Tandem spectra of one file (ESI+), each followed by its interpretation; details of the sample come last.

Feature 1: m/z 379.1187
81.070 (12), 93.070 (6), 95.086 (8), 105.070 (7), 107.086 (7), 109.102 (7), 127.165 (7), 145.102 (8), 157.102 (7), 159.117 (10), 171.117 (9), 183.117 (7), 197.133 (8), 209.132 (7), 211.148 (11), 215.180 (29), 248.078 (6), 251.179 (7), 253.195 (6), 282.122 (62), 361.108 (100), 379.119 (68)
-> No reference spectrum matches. No confident formula. Neutral losses: H2O to 361.108. Fragments with one fitting formula: 171.117 C13H15+, 159.117 C12H15+, 145.102 C11H13+, 109.102 C8H13+, 107.086 C8H11+, 105.070 C8H9+, 95.086 C7H11+, 93.070 C7H9+, 81.070 C6H9+. Retention 3.8 min.

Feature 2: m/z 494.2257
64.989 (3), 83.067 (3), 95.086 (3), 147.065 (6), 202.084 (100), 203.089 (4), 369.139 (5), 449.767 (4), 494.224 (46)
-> Ion formula probably C25H33N3NaO6+. This ion alone may not settle the call. Confidence 0.88. Retention 3.8 min.
Assigned peaks: 494.224 C25H33N3NaO6+ precursor | 202.084 C10H13NNaO2+ | 147.065 C6H11O4+

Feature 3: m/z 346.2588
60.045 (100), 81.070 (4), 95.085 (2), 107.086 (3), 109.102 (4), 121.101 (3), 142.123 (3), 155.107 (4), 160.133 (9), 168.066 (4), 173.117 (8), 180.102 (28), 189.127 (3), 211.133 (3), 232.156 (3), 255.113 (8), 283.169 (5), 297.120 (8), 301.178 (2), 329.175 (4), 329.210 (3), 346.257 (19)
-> Ion formula probably C18H36NO5+. A better scan would help confirm this. Confidence 0.77. Retention 3.8 min.
Assigned peaks: 346.257 C18H36NO5+ precursor | 180.102 C10H14NO2+ | 173.117 C9H17O3+ | 168.066 C8H10NO3+ | 160.133 C8H18NO2+ | 60.045 C2H6NO+

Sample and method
Organism: Rattus norvegicus
Acquired on: Q Exactive
Preparation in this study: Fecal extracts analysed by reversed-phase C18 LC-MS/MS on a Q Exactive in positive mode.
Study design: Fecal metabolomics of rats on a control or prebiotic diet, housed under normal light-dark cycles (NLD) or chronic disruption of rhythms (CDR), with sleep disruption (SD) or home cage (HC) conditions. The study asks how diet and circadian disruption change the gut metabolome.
This injection: treatment: control diet; setting: chronic disruption of rhythms; material: feces
Project: ONR Primary - Rat - fecal
